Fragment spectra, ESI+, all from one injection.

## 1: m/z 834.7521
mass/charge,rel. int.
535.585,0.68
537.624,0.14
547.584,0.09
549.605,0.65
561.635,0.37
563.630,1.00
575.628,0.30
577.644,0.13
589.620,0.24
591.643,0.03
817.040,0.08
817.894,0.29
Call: Ion formula probably C52H100NO6+. This scan alone may not settle the call. Elutes at 4181 s.

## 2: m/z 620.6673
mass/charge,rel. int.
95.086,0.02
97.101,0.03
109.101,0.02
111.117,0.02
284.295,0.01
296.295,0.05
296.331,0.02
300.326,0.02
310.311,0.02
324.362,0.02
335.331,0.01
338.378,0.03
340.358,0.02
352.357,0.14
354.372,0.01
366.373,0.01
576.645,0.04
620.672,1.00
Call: Ion formula probably C42H86NO+. Estimated probability 0.63. Elutes at 4182 s.
Peak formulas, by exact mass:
- 95.086 C7H11+
- 97.101 C7H13+
- 109.101 C8H13+
- 111.117 C8H15+
- 284.295 C18H38NO+
- 296.295 C19H38NO+
- 296.331 C20H42N+
- 300.326 C19H42NO+
- 310.311 C20H40NO+
- 324.362 C22H46N+
- 335.331 C23H43O+
- 338.378 C23H48N+
- 340.358 C22H46NO+
- 352.357 C23H46NO+
- 354.372 C23H48NO+
- 366.373 C24H48NO+
- 576.645 C40H82N+
- 620.672 C42H86NO+ (precursor)

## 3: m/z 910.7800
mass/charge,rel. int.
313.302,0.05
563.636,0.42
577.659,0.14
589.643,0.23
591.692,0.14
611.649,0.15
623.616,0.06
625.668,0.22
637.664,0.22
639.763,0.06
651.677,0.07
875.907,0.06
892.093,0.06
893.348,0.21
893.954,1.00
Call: Ion formula probably C58H104NO6+. This scan alone may not settle the call. Elutes at 4186 s.

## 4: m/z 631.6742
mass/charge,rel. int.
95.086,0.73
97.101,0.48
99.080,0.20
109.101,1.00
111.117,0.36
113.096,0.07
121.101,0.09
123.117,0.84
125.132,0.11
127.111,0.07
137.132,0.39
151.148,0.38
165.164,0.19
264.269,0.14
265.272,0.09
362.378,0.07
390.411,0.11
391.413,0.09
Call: Ion formula probably C44H87O+. Estimated probability 0.59. Elutes at 4187 s.
Peak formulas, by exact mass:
- 95.086 C7H11+
- 97.101 C7H13+
- 99.080 C6H11O+
- 109.101 C8H13+
- 111.117 C8H15+
- 113.096 C7H13O+
- 121.101 C9H13+
- 123.117 C9H15+
- 125.132 C9H17+
- 127.111 C8H15O+
- 137.132 C10H17+
- 151.148 C11H19+
- 165.164 C12H21+

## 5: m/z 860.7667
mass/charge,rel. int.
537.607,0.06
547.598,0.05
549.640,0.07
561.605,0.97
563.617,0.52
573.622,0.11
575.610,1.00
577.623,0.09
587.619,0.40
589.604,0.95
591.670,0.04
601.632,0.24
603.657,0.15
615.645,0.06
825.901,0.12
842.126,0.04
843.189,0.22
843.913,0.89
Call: Composition C54H102NO6+; not identified further. This scan alone may not settle the call. Elutes at 4190 s.

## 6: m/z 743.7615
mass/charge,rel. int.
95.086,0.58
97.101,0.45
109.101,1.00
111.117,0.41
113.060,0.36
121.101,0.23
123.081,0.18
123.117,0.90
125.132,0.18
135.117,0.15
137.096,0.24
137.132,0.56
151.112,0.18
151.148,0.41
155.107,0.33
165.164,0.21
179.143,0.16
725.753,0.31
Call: Formula candidates: C51H99O2+ (score 0.90, explains 100%). The first would be C51H98O2 as [M+H]+. If C51H99O2+: main product ions: 725.753 C51H97O+, 179.143 C12H19O+, 165.164 C12H21+, 155.107 C9H15O2+, 151.148 C11H19+, 151.112 C10H15O+, 137.132 C10H17+, 137.096 C9H13O+, 135.117 C10H15+, 125.132 C9H17+, 123.117 C9H15+, 123.081 C8H11O+, 121.101 C9H13+, 113.060 C6H9O2+, 111.117 C8H15+, 109.101 C8H13+, 97.101 C7H13+, 95.086 C7H11+. Mass differences fit H2O to 725.753. Elutes at 4190 s.

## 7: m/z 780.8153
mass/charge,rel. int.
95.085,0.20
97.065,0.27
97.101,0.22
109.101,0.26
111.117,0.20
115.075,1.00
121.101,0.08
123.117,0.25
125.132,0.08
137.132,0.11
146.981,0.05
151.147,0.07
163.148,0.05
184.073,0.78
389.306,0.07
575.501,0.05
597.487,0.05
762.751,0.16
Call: Low-mass fragments fit 163.148 C12H19+, 125.132 C9H17+, 123.117 C9H15+, 121.101 C9H13+, 111.117 C8H15+, 109.101 C8H13+, 97.101 C7H13+, 95.085 C7H11+. Elutes at 4196 s.

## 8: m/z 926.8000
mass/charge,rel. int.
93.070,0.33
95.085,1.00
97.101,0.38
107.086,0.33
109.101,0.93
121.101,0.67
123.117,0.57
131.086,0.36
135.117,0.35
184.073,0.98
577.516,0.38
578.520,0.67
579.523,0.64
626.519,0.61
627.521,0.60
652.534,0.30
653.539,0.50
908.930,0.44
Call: Low-mass fragments fit 135.117 C10H15+, 131.086 C10H11+, 123.117 C9H15+, 121.101 C9H13+, 109.101 C8H13+, 107.086 C8H11+, 97.101 C7H13+, 95.085 C7H11+, 93.070 C7H9+. Elutes at 4198 s.

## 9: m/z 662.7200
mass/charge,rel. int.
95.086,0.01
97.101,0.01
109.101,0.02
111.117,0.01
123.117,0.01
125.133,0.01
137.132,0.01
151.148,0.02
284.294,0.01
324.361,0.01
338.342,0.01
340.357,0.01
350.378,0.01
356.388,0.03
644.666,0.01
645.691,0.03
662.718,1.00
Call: Formula candidates: C45H92NO+ (score 0.79, explains 94%). The first would be C45H88O as [M+NH4]+. If C45H92NO+: main product ions: 645.691 C45H89O+, 356.388 C23H50NO+, 350.378 C24H48N+, 340.357 C22H46NO+, 338.342 C22H44NO+, 324.361 C22H46N+, 284.294 C18H38NO+, 151.148 C11H19+, 137.132 C10H17+, 125.133 C9H17+, 123.117 C9H15+, 111.117 C8H15+, 109.101 C8H13+, 97.101 C7H13+, 95.086 C7H11+. Mass differences fit NH3 to 645.691. Elutes at 4202 s.

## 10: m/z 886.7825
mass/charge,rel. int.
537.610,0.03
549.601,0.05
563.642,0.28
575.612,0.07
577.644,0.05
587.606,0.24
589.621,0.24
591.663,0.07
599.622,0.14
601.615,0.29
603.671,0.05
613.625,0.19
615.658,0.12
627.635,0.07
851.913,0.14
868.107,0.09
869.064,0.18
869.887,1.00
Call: Ion formula probably C56H104NO6+. Elutes at 4206 s.

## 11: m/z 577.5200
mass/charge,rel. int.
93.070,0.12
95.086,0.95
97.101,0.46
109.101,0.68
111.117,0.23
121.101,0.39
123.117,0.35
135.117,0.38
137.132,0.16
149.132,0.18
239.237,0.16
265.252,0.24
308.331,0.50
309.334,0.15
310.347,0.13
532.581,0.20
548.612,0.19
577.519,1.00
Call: Ion C37H69O4+, likely [M+H-H2O]+ of C37H70O5; structure open. Estimated probability 0.92. Elutes at 4210 s.
Peak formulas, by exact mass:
- 93.070 C7H9+
- 95.086 C7H11+
- 97.101 C7H13+
- 109.101 C8H13+
- 111.117 C8H15+
- 121.101 C9H13+
- 123.117 C9H15+
- 135.117 C10H15+
- 137.132 C10H17+
- 149.132 C11H17+
- 239.237 C16H31O+
- 265.252 C18H33O+
- 577.519 C37H69O4+ (precursor)

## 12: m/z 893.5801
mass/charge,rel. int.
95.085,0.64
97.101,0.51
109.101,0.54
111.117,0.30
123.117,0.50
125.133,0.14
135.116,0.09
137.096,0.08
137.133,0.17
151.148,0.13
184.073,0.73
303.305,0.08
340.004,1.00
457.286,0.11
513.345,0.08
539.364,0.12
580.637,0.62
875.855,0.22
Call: Low-mass fragments fit 137.133 C10H17+, 125.133 C9H17+, 123.117 C9H15+, 111.117 C8H15+, 109.101 C8H13+, 97.101 C7H13+, 95.085 C7H11+. Elutes at 4213 s.

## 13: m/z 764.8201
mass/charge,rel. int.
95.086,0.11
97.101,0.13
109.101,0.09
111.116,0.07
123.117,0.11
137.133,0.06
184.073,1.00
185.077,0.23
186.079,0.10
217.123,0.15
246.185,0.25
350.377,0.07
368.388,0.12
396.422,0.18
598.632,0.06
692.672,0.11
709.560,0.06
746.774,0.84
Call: Low-mass fragments fit 137.133 C10H17+, 123.117 C9H15+, 111.116 C8H15+, 109.101 C8H13+, 97.101 C7H13+, 95.086 C7H11+. Elutes at 4213 s.

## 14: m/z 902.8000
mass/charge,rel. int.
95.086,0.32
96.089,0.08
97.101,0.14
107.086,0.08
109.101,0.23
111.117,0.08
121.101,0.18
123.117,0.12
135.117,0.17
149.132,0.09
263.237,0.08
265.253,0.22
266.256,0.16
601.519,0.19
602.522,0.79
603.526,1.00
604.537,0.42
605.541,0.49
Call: Low-mass fragments fit 149.132 C11H17+, 135.117 C10H15+, 123.117 C9H15+, 121.101 C9H13+, 111.117 C8H15+, 109.101 C8H13+, 107.086 C8H11+, 97.101 C7H13+, 95.086 C7H11+. Elutes at 4214 s.

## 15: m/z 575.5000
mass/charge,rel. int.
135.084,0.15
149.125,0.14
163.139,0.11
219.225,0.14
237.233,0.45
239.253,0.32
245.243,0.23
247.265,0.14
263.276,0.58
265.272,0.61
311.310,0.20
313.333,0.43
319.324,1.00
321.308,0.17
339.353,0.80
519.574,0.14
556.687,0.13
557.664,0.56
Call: Composition C37H67O4+; not identified further. This scan alone may not settle the call. Elutes at 4215 s.

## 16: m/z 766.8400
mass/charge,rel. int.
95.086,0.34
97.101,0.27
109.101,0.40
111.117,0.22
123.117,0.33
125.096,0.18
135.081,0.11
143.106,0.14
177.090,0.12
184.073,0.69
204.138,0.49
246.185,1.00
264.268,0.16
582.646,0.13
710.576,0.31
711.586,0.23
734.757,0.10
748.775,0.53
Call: Low-mass fragments fit 123.117 C9H15+, 111.117 C8H15+, 97.101 C7H13+, 95.086 C7H11+. Elutes at 4219 s.

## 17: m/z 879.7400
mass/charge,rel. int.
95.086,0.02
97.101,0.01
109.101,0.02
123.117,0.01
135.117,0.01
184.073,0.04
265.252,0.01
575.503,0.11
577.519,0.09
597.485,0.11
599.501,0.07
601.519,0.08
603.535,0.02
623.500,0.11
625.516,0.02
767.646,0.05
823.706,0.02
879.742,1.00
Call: Low-mass fragments fit 135.117 C10H15+, 123.117 C9H15+, 109.101 C8H13+, 97.101 C7H13+, 95.086 C7H11+. Elutes at 4219 s.

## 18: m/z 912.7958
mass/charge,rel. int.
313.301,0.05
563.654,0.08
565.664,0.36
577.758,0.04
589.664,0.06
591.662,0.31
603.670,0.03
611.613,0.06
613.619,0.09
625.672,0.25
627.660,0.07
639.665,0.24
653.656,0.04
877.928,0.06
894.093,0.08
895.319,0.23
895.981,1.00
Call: Ion formula probably C58H106NO6+. Elutes at 4223 s.

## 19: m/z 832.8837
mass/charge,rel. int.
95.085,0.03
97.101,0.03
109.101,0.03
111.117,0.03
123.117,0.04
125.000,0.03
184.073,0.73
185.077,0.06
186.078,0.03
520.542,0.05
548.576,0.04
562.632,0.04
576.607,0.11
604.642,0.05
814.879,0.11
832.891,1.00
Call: Mass differences fit H2O to 814.879. Low-mass fragments fit 123.117 C9H15+. Elutes at 4227 s.

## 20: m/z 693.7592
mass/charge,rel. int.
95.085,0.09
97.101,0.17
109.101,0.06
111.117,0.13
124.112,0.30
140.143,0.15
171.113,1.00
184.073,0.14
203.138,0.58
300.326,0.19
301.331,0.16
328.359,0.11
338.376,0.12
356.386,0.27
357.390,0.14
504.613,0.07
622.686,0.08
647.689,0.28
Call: Low-mass fragments fit 140.143 C9H18N+, 124.112 C8H14N+, 111.117 C8H15+, 109.101 C8H13+, 97.101 C7H13+, 95.085 C7H11+. Elutes at 4230 s.

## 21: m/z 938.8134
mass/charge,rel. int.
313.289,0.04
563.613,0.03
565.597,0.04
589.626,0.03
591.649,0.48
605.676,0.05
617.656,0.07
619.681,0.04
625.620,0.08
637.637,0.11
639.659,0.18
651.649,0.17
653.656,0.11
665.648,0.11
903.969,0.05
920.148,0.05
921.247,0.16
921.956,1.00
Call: Ion formula probably C60H108NO6+. Elutes at 4231 s.

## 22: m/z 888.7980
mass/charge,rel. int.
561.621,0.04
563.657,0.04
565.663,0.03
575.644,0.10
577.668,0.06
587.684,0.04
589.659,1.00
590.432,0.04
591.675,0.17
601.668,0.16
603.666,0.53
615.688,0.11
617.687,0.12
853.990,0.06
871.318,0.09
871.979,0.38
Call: Ion formula probably C56H106NO6+. Elutes at 4235 s.

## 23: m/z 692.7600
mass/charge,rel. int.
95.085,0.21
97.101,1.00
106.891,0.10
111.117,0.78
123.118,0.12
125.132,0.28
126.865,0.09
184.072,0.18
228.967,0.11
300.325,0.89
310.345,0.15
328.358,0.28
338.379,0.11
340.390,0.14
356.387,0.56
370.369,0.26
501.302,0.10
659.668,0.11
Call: Reads as inorganic or metal-containing ion. This scan alone may not settle the call. Estimated probability 0.69. Elutes at 4238 s.

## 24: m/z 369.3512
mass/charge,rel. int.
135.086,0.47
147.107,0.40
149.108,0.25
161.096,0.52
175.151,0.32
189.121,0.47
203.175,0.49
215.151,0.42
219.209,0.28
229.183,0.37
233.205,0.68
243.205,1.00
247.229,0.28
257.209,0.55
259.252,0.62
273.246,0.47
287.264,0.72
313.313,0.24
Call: Composition C27H45+; not identified further. This scan alone may not settle the call. Some main peaks are unassigned, so the spectrum may be mixed. Elutes at 4241 s.

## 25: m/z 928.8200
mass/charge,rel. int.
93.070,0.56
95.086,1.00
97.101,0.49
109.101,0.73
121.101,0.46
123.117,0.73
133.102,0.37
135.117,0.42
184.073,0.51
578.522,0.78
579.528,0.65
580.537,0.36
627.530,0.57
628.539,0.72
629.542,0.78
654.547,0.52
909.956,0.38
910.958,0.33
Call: Low-mass fragments fit 135.117 C10H15+, 133.102 C10H13+, 123.117 C9H15+, 121.101 C9H13+, 109.101 C8H13+, 97.101 C7H13+, 95.086 C7H11+, 93.070 C7H9+. Elutes at 4242 s.

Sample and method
Organism or sample type: Homo sapiens
Mass spectrometer: LTQ Orbitrap Velos
Material: primary lung fibroblasts
Treatment: mock infection (control)
Method: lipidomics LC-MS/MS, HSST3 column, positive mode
Time: 24 h
Study: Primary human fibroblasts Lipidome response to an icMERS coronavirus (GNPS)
